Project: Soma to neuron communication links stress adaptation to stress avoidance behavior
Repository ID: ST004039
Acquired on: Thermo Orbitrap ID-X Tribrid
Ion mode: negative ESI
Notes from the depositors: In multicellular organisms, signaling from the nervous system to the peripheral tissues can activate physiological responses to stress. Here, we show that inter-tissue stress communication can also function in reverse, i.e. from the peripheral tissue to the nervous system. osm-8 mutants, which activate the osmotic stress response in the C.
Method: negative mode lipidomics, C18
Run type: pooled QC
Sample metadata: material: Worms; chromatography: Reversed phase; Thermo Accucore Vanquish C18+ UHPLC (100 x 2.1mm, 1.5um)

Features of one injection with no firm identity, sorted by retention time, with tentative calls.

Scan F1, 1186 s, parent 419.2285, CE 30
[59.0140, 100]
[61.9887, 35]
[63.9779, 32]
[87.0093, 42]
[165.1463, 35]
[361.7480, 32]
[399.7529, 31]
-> The ion is C20H35O9-. This scan alone may not settle the call. Much of the strong signal is not assigned to this ion. The spectrum may be mixed.

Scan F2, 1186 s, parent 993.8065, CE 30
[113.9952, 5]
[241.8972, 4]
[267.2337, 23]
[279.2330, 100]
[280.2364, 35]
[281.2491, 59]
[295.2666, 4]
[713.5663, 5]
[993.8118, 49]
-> Tentatively CCCCCC=CCC=CCCCCCCCC(=O)OC(COC=CCCCCCCCCCCCCCCCCCCCC)COP(=O)(O)OCCNC(=O)CCCCCCCCCCCCC or a related isomer (C59H112NO8P, [M-H]-). Likely class: Glycerophospholipids. The selected precursor is its M+1 isotope peak. (p = 0.52)

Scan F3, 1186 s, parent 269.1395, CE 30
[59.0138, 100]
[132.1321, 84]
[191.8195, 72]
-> Best ion formula, uncertain: C14H21O5-. This scan alone may not settle the call. The spectrum may be mixed.

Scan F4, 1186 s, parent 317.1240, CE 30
[57.0345, 18] "C3H5O-"
[59.0139, 100] "C2H3O2-"
[87.0087, 24] "C3H3O3-"
[99.0452, 51] "C5H7O2-"
[143.0708, 21] "C7H11O3-"
[235.9732, 27]
[257.1448, 17]
-> Best ion formula, uncertain: C14H21O8-. (p = 0.57) The spectrum may be mixed.

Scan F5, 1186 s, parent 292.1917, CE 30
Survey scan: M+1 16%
[56.9282, 35]
[59.0137, 36] "C2H3O2-"
[61.9884, 100]
[146.8448, 31]
[193.1604, 85] "C13H21O- (loss of C4H5NO2)"
[248.2027, 53] "C16H26NO- (loss of CO2)"
-> Best ion formula, uncertain: C17H26NO3-. This ion alone may not settle the call. (p = 0.74)

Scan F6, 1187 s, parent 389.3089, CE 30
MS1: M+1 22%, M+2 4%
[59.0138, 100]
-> Tentative formulas, best first: C22H45O3S- 0.44. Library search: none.

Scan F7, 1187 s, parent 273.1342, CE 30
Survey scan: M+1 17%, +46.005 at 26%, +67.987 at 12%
[57.0343, 29] "C3H5O-"
[59.0138, 85] "C2H3O2-"
[73.0293, 32] "C3H5O2-"
[87.0092, 53] "C3H3O3-"
[213.0776, 57] "C10H13O5- (loss of C3H8O)"
[273.1358, 100] "C13H21O6- precursor"
-> Ion C13H21O6-, likely [M-H]- of C13H22O6; structure open. (p = 0.83)

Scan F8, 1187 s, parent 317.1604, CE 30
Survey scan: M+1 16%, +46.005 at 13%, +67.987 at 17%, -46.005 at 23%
[57.0346, 20] "C3H5O-"
[59.0138, 100] "C2H3O2-"
[87.0089, 26] "C3H3O3-"
[99.0452, 39] "C5H7O2-"
[105.0855, 15]
[107.0893, 17]
[143.0715, 18] "C7H11O3-"
[183.9897, 15]
[231.1998, 16]
[235.9744, 20]
[317.1598, 32] "C15H25O7- precursor"
-> Best ion formula, uncertain: C15H25O7-. (p = 0.84)

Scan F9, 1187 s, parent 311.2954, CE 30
[159.8255, 13]
[223.2068, 31] "C15H27O- (loss of C5H12O)"
[311.2961, 100] "C20H39O2- precursor"
-> The ion is C20H39O2-. This scan alone may not settle the call. (p = 0.95) The spectrum may be mixed.
Possible structures for C20H40O2 [M-H]- (probability): phytanate, CC(C)CCCC(C)CCCC(C)CCCC(C)CC(=O)O, p=20%; icos-11-ene-1,2-diol, CCCCCCCCC=CCCCCCCCCC(O)CO, p=3%; something else, p=77%

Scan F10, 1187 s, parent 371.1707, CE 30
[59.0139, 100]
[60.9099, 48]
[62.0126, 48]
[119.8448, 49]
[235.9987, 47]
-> Best ion formula, uncertain: C18H27O8-. Much of the strong signal is not assigned to this ion. The spectrum may be mixed.

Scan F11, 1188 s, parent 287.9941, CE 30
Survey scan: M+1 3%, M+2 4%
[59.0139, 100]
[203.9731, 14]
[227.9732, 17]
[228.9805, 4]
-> Mass differences fit C2H4O2 to 227.9732. Tentative formulas, best first: C8H8N3O5P2- 0.60. If right, neutral C8H9N3O5P2, [M-H]-. If C8H8N3O5P2-: assigned ions: 227.9732 C6H4N3O3P2-, 203.9731 C4H4N3O3P2-, 59.0139 C2H3O2-. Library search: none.

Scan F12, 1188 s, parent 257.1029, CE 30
[59.0139, 60] "C2H3O2-"
[153.0916, 60] "C9H13O2-"
[221.9049, 62]
[257.1056, 100] "C12H17O6- precursor"
-> The ion is C12H17O6-. (p = 0.90) The spectrum may be mixed.

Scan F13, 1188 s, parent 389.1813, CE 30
[59.0138, 100] "C2H3O2-"
-> Best ion formula, uncertain: C18H29O9-. (p = 0.67) The spectrum may be mixed.

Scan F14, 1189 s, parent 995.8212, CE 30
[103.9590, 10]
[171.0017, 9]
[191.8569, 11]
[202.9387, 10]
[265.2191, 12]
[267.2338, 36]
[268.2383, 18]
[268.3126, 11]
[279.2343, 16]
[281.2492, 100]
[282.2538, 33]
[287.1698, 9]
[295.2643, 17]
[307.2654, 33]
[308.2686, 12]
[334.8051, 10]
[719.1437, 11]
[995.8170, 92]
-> Tentatively CCCCCC=CCC=CCCCCCCCC(=O)OC(COCCCCCCCCCCCCCCCCCCCC)COP(=O)(O)OCCNC(=O)CCCCCCCCCCCCCCC or a related isomer (C59H114NO8P, [M-H]-). Likely class: Glycerophospholipids. The selected precursor is its M+1 isotope peak. (p = 0.52) The spectrum may be mixed.

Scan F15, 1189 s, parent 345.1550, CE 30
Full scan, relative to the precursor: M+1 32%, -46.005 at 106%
[59.0138, 100] "C2H3O2-"
[87.0090, 45] "C3H3O3-"
[87.0332, 24]
[228.2717, 26]
-> Best ion formula, uncertain: C16H25O8-. (p = 0.85)

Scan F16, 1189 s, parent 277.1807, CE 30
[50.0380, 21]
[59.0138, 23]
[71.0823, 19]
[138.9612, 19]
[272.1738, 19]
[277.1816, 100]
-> Best ion formula, uncertain: C17H25O3-.

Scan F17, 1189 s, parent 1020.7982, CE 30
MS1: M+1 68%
[214.8582, 12]
[269.2496, 19]
[279.2329, 100] "C18H31O2-"
[280.2374, 26]
[281.2493, 47] "C18H33O2-"
[295.2638, 36] "C19H35O2-"
[305.2486, 68] "C20H33O2-"
[306.2529, 35]
[307.2657, 19]
[786.6929, 13]
[954.7565, 14]
-> Tentatively CCC=CCC=CCC=CCCCCCCCCCC(=O)OC(COC(=O)CCCCCCCCCCCCCCCC)COP(=O)(O)OCCNC(=O)CCCCCCCCCCCCCCCCC or a related isomer (C60H112NO9P, [M-H]-). (p = 0.50).
Possible structures for C60H112NO9P [M-H]- (probability): CCC=CCC=CCC=CCCCCCCCCCC(=O)OC(COC(=O)CCCCCCCCCCCCCCCC)COP(=O)(O)OCCNC(=O)CCCCCCCCCCCCCCCCC, p=16%; CCCCCC=CCC=CCC=CCCCCCCC(=O)OCC(COP(=O)(O)OCCNC(=O)CCCCCCCCCCCCCCCCC)OC(=O)CCCCCCCCCCCCCCCC, p=9%; something else, p=75%

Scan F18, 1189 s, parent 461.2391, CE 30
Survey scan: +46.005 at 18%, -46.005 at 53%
[57.0348, 35] "C3H5O-"
[59.0139, 100] "C2H3O2-"
[269.0379, 33]
[441.7311, 36]
-> Best ion formula, uncertain: C22H37O10-. This scan alone may not settle the call. (p = 0.88)

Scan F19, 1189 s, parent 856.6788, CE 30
[267.2323, 98] "C17H31O2-"
[281.2486, 100] "C18H33O2-"
[285.2010, 13]
[295.2644, 35] "C19H35O2-"
[333.8726, 14]
[395.3897, 28] "C26H51O2-"
[409.4026, 32]
[513.9530, 12]
[624.4651, 16]
[761.4557, 13]
[856.6832, 23] "C49H95NO8P- precursor"
-> Ion C49H95NO8P-, likely [M-H]- of C49H96NO8P; structure open. (p = 0.84) The spectrum may be mixed.
